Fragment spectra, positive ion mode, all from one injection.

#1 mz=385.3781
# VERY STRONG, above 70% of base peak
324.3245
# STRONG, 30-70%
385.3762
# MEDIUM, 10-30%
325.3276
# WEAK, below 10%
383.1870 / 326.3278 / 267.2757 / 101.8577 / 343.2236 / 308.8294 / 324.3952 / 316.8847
C23H49N2O2+; most likely C23H48N2O2 as [M+H]+. No structure assigned. A better scan would help confirm this. RT = 392 s.
Structure candidates for C23H48N2O2 [M+H]+, most likely first: N,N-dimethyl-3-(octadecanoylamino)propan-1-amine oxide, CCCCCCCCCCCCCCCCCC(=O)NCCC[N+](C)(C)[O-] (0.17) | something else (0.83)
Assigned peaks: 324.3245 C21H42NO+ (C2H7NO lost) | 385.3762 C23H49N2O2+ precursor

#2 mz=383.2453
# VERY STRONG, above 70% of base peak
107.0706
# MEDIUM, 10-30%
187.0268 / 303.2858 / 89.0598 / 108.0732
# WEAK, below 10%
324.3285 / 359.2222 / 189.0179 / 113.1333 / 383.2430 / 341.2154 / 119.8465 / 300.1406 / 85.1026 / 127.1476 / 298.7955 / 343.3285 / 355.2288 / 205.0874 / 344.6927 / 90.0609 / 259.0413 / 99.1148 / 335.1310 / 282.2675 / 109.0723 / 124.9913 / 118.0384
Small ions: 107.0706 C4H11O3+, 89.0598 C4H9O2+. Often a marker: 89.0598 (polyethylene glycol unit); isomers are possible. RT = 399 s

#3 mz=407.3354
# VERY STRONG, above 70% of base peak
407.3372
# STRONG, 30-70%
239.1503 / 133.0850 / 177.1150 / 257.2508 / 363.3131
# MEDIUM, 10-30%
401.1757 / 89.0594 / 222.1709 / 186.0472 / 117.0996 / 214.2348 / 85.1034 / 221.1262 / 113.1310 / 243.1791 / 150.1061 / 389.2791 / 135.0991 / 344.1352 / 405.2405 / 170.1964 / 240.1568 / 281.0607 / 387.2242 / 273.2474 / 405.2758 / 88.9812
Tentative composition C22H47O6+. Much of the strong signal is not assigned to this ion. RT = 373 s

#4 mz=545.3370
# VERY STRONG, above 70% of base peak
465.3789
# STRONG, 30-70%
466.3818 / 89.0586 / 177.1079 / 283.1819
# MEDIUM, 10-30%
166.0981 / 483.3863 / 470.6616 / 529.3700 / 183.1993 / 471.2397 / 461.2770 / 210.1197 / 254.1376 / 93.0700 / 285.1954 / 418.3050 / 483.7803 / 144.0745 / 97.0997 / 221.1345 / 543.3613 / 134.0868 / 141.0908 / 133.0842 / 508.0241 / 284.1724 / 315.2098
Neutral losses: SO3 to 465.3789. Small ions: 93.0700 C7H9+, 89.0586 C4H9O2+. Often a marker: 89.0586 (polyethylene glycol unit); isomers are possible. RT = 400 s

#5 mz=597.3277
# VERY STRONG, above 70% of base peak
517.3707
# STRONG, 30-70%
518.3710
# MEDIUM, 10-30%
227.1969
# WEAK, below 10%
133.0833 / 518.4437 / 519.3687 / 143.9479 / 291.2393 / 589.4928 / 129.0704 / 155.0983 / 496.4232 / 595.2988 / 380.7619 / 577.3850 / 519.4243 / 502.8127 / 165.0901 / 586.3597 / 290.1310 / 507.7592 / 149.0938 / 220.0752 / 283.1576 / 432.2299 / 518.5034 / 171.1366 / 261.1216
Neutral losses: SO3 to 517.3707. Small ions: 129.0704 C10H9+. RT = 380 s

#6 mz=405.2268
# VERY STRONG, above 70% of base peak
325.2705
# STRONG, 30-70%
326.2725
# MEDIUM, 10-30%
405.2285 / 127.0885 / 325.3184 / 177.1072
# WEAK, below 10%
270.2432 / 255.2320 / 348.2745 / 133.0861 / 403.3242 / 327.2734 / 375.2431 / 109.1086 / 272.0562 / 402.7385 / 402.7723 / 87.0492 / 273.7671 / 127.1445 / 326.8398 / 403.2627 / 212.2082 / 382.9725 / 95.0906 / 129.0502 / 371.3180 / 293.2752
[M+Na]+ of C18H38O6S; a weak lead is 2-(2-tetradecoxyethoxy)ethyl hydrogen sulfate, CCCCCCCCCCCCCCOCCOCCOS(=O)(=O)O or something close to it. This ion alone may not settle the call. RT = 403 s.
Assigned peaks: 133.0861 C6H13O3+ | 255.2320 C16H31O2+ | 325.2705 C18H38NaO3+ (SO3 lost) | 405.2285 C18H38NaO6S+ precursor

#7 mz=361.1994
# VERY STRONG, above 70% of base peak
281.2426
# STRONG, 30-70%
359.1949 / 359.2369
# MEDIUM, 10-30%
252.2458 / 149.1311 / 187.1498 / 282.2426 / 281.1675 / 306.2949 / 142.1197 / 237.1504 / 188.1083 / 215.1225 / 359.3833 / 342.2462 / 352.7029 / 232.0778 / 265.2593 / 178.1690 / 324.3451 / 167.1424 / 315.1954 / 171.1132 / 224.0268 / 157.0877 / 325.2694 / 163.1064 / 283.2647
Neutral losses: CH2O2 to 315.1954, SO3 to 281.2426. Small ions: 163.1064 C6H15N2O3+. RT = 394 s

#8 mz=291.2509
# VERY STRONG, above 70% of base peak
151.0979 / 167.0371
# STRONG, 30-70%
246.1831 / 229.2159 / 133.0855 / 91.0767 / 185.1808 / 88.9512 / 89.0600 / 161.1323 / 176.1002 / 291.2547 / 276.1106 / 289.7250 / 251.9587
Tentative composition C16H35O4+. A better scan would help confirm this. RT = 365 s

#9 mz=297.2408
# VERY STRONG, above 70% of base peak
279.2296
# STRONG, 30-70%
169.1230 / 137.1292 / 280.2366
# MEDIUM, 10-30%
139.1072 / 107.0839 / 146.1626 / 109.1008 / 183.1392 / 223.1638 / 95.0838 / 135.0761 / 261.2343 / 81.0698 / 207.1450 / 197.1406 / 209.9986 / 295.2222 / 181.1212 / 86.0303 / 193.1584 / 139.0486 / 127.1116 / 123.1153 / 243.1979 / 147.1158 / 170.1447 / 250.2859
Composition C18H33O3+; not identified further. A better scan would help confirm this. Much of the strong signal is not assigned to this ion. RT = 391 s

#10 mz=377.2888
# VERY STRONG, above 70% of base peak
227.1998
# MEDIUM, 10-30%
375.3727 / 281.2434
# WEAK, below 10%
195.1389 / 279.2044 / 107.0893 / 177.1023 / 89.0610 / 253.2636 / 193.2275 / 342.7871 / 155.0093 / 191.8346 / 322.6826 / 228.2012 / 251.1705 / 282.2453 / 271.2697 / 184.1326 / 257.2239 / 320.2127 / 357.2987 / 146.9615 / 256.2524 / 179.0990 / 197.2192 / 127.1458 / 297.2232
C20H41O6+; most likely C20H40O6 as [M+H]+. No structure assigned. RT = 391 s.
Structure candidates for C20H40O6 [M+H]+, most likely first: 2-[2-[2-(2-hydroxyethoxy)ethoxy]ethoxy]ethyl dodecanoate, CCCCCCCCCCCC(=O)OCCOCCOCCOCCO (0.38) | CCCCCCOC(=O)CCC(CC)(CC)OCCOCCOCCO (0.04) | something else (0.58)
Assigned peaks: 227.1998 C14H27O2+ | 257.2239 C19H29+

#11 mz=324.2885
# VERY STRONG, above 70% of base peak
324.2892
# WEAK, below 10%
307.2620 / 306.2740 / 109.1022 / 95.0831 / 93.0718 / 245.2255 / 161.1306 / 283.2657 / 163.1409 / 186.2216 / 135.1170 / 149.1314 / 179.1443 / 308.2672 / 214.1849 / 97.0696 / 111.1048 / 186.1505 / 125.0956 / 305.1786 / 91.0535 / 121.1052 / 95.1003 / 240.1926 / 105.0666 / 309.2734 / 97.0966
Composition C20H38NO2+; not identified further. RT = 399 s

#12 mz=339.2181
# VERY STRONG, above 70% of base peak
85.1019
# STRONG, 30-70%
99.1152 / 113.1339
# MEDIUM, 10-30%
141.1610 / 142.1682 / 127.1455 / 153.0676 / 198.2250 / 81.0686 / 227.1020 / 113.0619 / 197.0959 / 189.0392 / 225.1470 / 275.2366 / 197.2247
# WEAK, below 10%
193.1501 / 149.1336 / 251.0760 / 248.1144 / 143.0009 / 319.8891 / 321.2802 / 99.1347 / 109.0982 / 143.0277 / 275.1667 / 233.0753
Tentative composition C16H35O5S+. RT = 386 s

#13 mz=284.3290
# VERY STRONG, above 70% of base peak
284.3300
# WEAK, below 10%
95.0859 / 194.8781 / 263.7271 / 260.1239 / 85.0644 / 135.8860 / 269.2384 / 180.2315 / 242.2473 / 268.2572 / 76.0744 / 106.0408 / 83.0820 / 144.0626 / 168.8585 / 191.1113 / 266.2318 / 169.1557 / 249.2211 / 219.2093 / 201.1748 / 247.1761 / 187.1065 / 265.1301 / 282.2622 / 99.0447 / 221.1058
Tentative composition C19H42N+. A better scan would help confirm this. RT = 385 s

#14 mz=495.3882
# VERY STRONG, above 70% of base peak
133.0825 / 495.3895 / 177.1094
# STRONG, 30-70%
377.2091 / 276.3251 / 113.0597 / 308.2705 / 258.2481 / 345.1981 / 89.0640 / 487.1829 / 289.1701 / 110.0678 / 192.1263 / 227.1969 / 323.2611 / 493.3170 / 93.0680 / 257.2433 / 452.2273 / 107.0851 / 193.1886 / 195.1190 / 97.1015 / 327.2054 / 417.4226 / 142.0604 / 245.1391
Composition C26H55O8+; not identified further. A better scan would help confirm this. Much of the strong signal is not assigned to this ion. RT = 379 s

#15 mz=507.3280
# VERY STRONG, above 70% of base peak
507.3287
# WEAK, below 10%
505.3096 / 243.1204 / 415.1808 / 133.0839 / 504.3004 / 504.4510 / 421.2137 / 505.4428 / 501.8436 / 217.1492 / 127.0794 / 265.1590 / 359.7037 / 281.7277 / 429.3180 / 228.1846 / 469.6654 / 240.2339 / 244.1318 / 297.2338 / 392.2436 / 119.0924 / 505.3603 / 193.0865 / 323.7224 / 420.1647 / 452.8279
Tentative composition C27H48NaO7+. This ion alone may not settle the call. RT = 398 s

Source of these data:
Organism or sample type: Homo sapiens
Instrument: maXis
Study design: Forensic study of skin chemistry from swabs of volunteers' hands (fingers and palm) and of their personal objects such as phones, keys and wallets. Samples come from many healthy volunteers, analysed by LC-MS/MS.
Run details: method: C18 reverse phase, ESI positive, maXis Impact HD; material: skin swab, thumb; extract: ethanol-water (1:1); clinical group: healthy
Dataset: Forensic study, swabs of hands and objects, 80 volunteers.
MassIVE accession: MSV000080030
